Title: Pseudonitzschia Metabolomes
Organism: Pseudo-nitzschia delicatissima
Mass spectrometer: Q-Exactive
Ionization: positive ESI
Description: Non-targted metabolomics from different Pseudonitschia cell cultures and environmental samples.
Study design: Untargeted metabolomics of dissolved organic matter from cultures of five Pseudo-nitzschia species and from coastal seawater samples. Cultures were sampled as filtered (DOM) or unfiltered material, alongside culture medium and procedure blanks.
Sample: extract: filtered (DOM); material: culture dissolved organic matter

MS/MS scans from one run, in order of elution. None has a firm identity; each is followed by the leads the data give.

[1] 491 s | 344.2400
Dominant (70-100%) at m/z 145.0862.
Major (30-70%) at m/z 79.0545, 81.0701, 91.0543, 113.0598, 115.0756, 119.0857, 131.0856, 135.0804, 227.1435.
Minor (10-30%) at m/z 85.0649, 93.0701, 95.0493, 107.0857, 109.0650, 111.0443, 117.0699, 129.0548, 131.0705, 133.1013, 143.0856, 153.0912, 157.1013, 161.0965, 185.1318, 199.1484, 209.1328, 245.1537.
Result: Fragments with one fitting formula: 157.1013 C12H13+, 143.0856 C11H11+, 135.0804 C9H11O+, 133.1013 C10H13+, 131.0856 C10H11+, 131.0705 C6H11O3+, 129.0548 C6H9O3+, 119.0857 C9H11+, 117.0699 C9H9+, 115.0756 C6H11O2+, 113.0598 C6H9O2+, 111.0443 C6H7O2+, 109.0650 C7H9O+, 107.0857 C8H11+, 95.0493 C6H7O+, 93.0701 C7H9+, 91.0543 C7H7+, 85.0649 C5H9O+, 81.0701 C6H9+, 79.0545 C6H7+. Possible markers: 91.0543 (benzyl or tropylium). No formula scored well. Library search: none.

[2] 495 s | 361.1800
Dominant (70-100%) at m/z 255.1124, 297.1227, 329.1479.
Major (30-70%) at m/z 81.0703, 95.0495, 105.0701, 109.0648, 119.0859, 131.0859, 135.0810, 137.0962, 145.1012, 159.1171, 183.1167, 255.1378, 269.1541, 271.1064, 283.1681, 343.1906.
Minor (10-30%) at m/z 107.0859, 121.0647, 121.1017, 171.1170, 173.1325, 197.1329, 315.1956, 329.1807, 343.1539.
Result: Fragments with one fitting formula: 173.1325 C13H17+, 171.1170 C13H15+, 159.1171 C12H15+, 145.1012 C11H13+, 137.0962 C9H13O+, 135.0810 C9H11O+, 131.0859 C10H11+, 121.1017 C9H13+, 121.0647 C8H9O+, 119.0859 C9H11+, 109.0648 C7H9O+, 107.0859 C8H11+, 105.0701 C8H9+, 95.0495 C6H7O+, 81.0703 C6H9+. No formula scored well. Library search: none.

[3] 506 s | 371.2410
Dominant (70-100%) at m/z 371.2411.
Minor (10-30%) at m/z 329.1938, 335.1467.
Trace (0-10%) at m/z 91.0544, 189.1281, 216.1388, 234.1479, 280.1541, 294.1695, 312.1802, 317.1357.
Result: Tentative composition C18H36NaO6+. A better scan would help confirm this.
